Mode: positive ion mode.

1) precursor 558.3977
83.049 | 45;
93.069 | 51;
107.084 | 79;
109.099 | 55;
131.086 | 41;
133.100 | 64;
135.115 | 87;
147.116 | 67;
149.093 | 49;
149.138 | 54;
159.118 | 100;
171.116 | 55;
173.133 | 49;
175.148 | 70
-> Ion formula probably C30H56NO8+. Another ion of the same compound would help confirm this. RT 234 s.

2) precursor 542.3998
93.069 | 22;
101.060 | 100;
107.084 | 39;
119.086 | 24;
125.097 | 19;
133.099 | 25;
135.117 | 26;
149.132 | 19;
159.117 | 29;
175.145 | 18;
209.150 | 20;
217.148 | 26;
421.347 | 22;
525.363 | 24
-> Low-mass fragments fit 125.097 C8H13O+, 119.086 C9H11+, 101.060 C5H9O2+, 93.069 C7H9+. RT 243 s.

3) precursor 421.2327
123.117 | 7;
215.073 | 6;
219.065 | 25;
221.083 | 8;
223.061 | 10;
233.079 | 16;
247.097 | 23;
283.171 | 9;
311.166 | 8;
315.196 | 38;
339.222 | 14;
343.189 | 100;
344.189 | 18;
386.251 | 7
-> Ion formula probably C22H33N2O6+. RT 254 s.

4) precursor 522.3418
125.095 | 6;
145.102 | 4;
151.112 | 4 "C10H15O+";
161.096 | 4;
165.091 | 62 "C10H13O2+";
177.090 | 4;
189.128 | 5 "C13H17O+";
203.106 | 4;
205.122 | 100 "C13H17O2+";
206.126 | 11;
245.148 | 4;
437.311 | 4;
453.300 | 4;
522.345 | 4 "C29H48NO7+ (precursor)"
-> Ion formula probably C29H48NO7+. (p = 0.51). RT 261 s.

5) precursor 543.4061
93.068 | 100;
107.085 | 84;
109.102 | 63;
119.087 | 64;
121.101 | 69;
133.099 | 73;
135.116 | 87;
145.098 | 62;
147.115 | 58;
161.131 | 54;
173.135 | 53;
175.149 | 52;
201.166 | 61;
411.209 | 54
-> Low-mass fragments fit 109.102 C8H13+, 107.085 C8H11+. RT 267 s.

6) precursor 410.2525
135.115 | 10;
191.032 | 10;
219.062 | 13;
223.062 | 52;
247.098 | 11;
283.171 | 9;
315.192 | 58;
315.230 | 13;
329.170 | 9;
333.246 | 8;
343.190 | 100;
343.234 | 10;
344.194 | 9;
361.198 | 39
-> Composition C22H36NO6+; not identified further. RT 274 s.

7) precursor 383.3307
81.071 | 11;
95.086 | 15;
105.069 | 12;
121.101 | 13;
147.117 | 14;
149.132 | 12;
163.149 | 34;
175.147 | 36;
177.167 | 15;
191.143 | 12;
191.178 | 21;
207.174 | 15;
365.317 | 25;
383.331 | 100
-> Low-mass fragments fit 105.069 C8H9+, 95.086 C7H11+. RT 286 s.

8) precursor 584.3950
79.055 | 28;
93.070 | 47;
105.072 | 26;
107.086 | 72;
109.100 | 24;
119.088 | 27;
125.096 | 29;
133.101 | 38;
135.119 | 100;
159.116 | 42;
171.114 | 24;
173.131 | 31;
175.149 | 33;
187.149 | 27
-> Low-mass fragments fit 125.096 C8H13O+, 109.100 C8H13+, 93.070 C7H9+. RT 287 s.

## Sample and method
Source given for the study: eudicotyledons
Mass spectrometer: Maxis II q-TOF
Preparation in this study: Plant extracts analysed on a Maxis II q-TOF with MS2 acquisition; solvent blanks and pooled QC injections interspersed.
Study design: Untargeted LC-MS/MS profiling of various Euphorbia species and plant parts (stems, trunks, pools) with QC and solvent blank runs. The design compares species, with no intervention.
Data set: Various plant parts
Accession: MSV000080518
